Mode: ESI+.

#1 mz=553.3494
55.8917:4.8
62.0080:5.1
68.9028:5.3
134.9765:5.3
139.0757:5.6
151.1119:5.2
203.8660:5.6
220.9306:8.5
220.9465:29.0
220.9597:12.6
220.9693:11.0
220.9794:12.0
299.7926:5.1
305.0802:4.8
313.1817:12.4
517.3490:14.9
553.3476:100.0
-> By mass alone: 151.1119 C10H15O+, 139.0757 C8H11O2+. Eluted at 740 s.

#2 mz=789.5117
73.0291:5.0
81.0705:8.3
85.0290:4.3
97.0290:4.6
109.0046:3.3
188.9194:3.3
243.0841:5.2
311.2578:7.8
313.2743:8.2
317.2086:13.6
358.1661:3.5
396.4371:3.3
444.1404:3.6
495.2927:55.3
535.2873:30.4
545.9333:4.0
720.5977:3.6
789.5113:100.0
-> By mass alone: 97.0290 C5H5O2+, 85.0290 C4H5O2+, 81.0705 C6H9+. Eluted at 740 s.

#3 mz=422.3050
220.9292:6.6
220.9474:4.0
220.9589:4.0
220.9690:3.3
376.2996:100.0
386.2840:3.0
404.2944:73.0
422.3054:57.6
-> Best ion formula, uncertain: C28H40NO2+. Eluted at 742 s.
Annotated peaks: 422.3054: C28H40NO2+ (precursor) | 404.2944: C28H38NO+ (loss of H2O) | 376.2996: C27H38N+ (loss of CH2O2)

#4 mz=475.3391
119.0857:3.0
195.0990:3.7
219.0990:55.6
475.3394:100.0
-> Best ion formula, uncertain: C27H48NaO5+. Eluted at 745 s.
Annotated peaks: 475.3394: C27H48NaO5+ (precursor) | 219.0990: C11H16NaO3+ | 195.0990: C9H16NaO3+ | 119.0857: C9H11+

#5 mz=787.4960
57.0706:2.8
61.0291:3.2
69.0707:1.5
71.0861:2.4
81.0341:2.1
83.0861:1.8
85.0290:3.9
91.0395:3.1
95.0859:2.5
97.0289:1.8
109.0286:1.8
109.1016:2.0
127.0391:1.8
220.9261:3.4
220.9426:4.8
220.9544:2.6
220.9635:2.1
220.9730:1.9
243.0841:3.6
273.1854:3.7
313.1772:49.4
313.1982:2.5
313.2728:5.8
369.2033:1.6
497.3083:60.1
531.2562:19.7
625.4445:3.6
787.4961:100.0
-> Likely formula C43H72O11 ([M+Na]+, ion C43H72NaO11+). Eluted at 745 s.
Annotated peaks: 787.4961: C43H72NaO11+ (precursor) | 625.4445: C37H62NaO6+ | 531.2562: C27H40NaO9+ | 497.3083: C25H46NaO8+ | 313.1982: C15H30NaO5+ | 313.1772: C18H26NaO3+ | 273.1854: C18H25O2+ | 243.0841: C9H16NaO6+ | 220.9544: C3H2NaO10+ | 95.0859: C7H11+ | 91.0395: C3H7O3+ | 85.0290: C4H5O2+ | 71.0861: C5H11+ | 61.0291: C2H5O2+ | 57.0706: C4H9+

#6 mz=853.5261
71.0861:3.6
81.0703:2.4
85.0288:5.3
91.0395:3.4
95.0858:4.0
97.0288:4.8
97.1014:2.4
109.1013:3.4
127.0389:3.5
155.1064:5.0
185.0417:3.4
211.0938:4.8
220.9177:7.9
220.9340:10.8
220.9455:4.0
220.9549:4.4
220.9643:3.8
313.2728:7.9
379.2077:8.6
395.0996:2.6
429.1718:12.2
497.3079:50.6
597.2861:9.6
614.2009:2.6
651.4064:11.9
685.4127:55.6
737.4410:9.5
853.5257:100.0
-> By mass alone: 127.0389 C6H7O3+, 109.1013 C8H13+, 97.0288 C5H5O2+, 95.0858 C7H11+, 91.0395 C3H7O3+, 85.0288 C4H5O2+. Eluted at 746 s.

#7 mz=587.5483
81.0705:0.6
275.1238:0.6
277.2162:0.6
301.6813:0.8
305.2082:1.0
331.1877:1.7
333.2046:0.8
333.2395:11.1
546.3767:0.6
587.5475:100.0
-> Ion formula C36H72N2NaO2+; adduct and structure open. This ion alone may not settle the call. Eluted at 747 s.

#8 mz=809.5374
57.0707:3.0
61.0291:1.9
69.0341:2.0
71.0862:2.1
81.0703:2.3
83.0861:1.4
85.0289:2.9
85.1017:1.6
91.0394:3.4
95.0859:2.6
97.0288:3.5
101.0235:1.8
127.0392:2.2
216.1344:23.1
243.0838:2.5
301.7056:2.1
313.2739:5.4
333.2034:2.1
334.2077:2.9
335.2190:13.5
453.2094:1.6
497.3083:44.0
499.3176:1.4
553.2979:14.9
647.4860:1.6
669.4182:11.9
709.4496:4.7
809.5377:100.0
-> By mass alone: 97.0288 C5H5O2+, 95.0859 C7H11+, 91.0394 C3H7O3+, 85.0289 C4H5O2+, 81.0703 C6H9+. Eluted at 749 s.

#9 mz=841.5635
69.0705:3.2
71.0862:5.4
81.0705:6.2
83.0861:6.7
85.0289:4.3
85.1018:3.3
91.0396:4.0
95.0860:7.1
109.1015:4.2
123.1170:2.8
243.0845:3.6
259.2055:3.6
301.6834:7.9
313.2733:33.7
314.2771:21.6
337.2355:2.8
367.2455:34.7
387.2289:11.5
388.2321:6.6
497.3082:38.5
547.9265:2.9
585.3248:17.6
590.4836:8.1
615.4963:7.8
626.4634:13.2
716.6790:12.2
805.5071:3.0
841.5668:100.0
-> Likely formula C44H82O13 ([M+Na]+, ion C44H82NaO13+). Likely class: Saccharolipids. Eluted at 750 s.
Annotated peaks: 841.5668: C44H82NaO13+ (precursor) | 615.4963: C37H68NaO5+ | 585.3248: C28H50NaO11+ | 497.3082: C25H46NaO8+ | 367.2455: C19H36NaO5+ | 337.2355: C18H34NaO4+ | 313.2733: C19H37O3+ | 259.2055: C18H27O+ | 243.0845: C9H16NaO6+ | 123.1170: C9H15+ | 109.1015: C8H13+ | 95.0860: C7H11+ | 91.0396: C3H7O3+ | 85.1018: C6H13+ | 85.0289: C4H5O2+ | 83.0861: C6H11+ | 81.0705: C6H9+ | 71.0862: C5H11+ | 69.0705: C5H9+

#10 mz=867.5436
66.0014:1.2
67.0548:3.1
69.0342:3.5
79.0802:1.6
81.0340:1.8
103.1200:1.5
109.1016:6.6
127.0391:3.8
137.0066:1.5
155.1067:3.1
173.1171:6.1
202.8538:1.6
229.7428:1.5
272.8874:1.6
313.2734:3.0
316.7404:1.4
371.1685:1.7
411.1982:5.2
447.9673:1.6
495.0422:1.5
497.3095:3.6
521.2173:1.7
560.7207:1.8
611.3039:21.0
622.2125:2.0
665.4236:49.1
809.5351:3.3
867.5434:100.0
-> By mass alone: 173.1171 C9H17O3+, 155.1067 C9H15O2+, 127.0391 C6H7O3+, 109.1016 C8H13+. Eluted at 750 s.

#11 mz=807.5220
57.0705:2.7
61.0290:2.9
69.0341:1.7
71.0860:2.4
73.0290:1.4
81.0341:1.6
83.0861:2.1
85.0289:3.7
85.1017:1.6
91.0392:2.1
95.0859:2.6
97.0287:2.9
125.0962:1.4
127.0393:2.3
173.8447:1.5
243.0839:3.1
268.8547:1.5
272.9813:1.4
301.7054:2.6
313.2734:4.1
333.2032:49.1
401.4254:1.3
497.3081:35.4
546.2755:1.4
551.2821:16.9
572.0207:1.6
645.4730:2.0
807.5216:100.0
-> Best ion formula, uncertain: C43H76NaO12+. Eluted at 751 s.
Annotated peaks: 807.5216: C43H76NaO12+ (precursor) | 551.2821: C27H44NaO10+ | 497.3081: C25H46NaO8+ | 333.2032: C18H30NaO4+ | 313.2734: C19H37O3+ | 243.0839: C9H16NaO6+ | 127.0393: C6H7O3+ | 97.0287: C5H5O2+ | 95.0859: C7H11+ | 91.0392: C3H7O3+ | 85.0289: C4H5O2+ | 83.0861: C6H11+ | 71.0860: C5H11+ | 61.0290: C2H5O2+ | 57.0705: C4H9+

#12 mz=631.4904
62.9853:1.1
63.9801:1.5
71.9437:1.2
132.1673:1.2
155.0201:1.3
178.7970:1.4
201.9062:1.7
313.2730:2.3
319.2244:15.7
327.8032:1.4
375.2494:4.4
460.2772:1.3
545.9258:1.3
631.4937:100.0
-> Best ion formula, uncertain: C37H68NaO6+. Eluted at 753 s.
Annotated peaks: 631.4937: C37H68NaO6+ (precursor) | 319.2244: C18H32NaO3+

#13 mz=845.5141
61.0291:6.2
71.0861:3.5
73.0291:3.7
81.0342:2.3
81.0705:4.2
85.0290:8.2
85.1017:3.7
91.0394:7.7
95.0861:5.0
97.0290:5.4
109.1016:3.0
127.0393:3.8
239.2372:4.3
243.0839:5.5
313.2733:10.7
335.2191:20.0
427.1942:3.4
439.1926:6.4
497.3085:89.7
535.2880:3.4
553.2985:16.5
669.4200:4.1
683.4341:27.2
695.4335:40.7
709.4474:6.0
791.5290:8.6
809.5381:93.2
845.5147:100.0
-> Precursor loses HCl to 809.5381. By mass alone: 97.0290 C5H5O2+, 95.0861 C7H11+, 91.0394 C3H7O3+, 85.0290 C4H5O2+. Eluted at 755 s.

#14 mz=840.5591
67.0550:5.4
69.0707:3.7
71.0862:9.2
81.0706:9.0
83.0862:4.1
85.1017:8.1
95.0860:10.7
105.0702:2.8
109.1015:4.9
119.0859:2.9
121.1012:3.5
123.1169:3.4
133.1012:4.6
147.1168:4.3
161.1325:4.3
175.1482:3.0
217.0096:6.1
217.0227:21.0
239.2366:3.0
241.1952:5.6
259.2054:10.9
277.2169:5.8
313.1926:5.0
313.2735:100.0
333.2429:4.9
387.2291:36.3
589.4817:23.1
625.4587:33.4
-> By mass alone: 95.0860 C7H11+, 85.1017 C6H13+. Eluted at 757 s.

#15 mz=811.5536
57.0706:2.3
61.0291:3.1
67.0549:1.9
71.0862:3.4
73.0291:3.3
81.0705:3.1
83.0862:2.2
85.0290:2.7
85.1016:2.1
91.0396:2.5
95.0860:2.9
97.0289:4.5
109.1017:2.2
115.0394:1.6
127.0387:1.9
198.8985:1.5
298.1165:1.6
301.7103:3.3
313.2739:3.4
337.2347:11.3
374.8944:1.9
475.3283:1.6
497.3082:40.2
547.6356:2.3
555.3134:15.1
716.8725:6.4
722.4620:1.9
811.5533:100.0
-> By mass alone: 109.1017 C8H13+, 97.0289 C5H5O2+, 95.0860 C7H11+, 91.0396 C3H7O3+, 85.1016 C6H13+, 85.0290 C4H5O2+. Eluted at 758 s.

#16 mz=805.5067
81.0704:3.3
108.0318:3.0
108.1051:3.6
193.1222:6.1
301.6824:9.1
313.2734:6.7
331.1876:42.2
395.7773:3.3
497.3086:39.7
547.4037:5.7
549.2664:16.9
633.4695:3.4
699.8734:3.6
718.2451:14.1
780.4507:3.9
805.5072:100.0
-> Likely formula C43H74O12 ([M+Na]+, ion C43H74NaO12+). Eluted at 760 s.
Annotated peaks: 805.5072: C43H74NaO12+ (precursor) | 633.4695: C36H66NaO7+ | 549.2664: C27H42NaO10+ | 497.3086: C25H46NaO8+ | 331.1876: C18H28NaO4+ | 313.2734: C19H37O3+ | 193.1222: C12H17O2+ | 81.0704: C6H9+

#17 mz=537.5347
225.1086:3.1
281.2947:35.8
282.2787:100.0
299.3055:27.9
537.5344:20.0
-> Likely N-[2-(hexadecanoylamino)ethyl]hexadecanamide, CCCCCCCCCCCCCCCC(=O)NCCNC(=O)CCCCCCCCCCCCCCC or a close isomer (C34H68N2O2, [M+H]+). Likely class: Fatty Acyls. Eluted at 761 s.
Annotated peaks: 537.5344: C34H69N2O2+ (precursor) | 299.3055: C18H39N2O+ | 282.2787: C18H36NO+ | 281.2947: C18H37N2+
Possible structures for C34H68N2O2 [M+H]+ (probability): N-[2-(hexadecanoylamino)ethyl]hexadecanamide, CCCCCCCCCCCCCCCC(=O)NCCNC(=O)CCCCCCCCCCCCCCC, p=0.72 | 2-hexyl-N-[2-(2-hexyldecanoylamino)ethyl]decanamide, CCCCCCCCC(CCCCCC)C(=O)NCCNC(=O)C(CCCCCC)CCCCCCCC, p=0.04 | something else, p=0.24

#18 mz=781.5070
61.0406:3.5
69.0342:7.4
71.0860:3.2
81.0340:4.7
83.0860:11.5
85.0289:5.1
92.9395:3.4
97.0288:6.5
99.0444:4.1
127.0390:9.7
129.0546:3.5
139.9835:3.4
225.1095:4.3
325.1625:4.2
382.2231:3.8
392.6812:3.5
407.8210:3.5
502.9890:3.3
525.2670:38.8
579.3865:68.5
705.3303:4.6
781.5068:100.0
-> By mass alone: 129.0546 C6H9O3+, 127.0390 C6H7O3+, 99.0444 C5H7O2+, 97.0288 C5H5O2+, 85.0289 C4H5O2+, 83.0860 C6H11+, 81.0340 C5H5O+. Eluted at 767 s.

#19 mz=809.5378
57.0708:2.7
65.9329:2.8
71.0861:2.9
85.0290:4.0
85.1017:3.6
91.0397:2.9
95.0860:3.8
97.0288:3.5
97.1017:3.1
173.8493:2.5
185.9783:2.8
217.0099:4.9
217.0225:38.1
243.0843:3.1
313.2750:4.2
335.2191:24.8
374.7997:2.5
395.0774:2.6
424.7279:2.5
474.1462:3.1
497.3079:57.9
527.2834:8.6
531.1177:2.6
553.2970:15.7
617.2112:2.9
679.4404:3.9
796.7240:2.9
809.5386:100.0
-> By mass alone: 97.1017 C7H13+, 97.0288 C5H5O2+, 95.0860 C7H11+, 85.1017 C6H13+. Eluted at 769 s.

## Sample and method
Source given for the study: environmental samples
Study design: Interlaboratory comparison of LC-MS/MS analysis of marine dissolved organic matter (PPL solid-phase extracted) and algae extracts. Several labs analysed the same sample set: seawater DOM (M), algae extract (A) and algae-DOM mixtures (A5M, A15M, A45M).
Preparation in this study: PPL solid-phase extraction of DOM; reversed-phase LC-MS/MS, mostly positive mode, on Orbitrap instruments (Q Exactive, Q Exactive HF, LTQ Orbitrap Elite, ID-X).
Material: algae extract
Method: laboratory 8
Extract: PPL solid-phase extraction
Title: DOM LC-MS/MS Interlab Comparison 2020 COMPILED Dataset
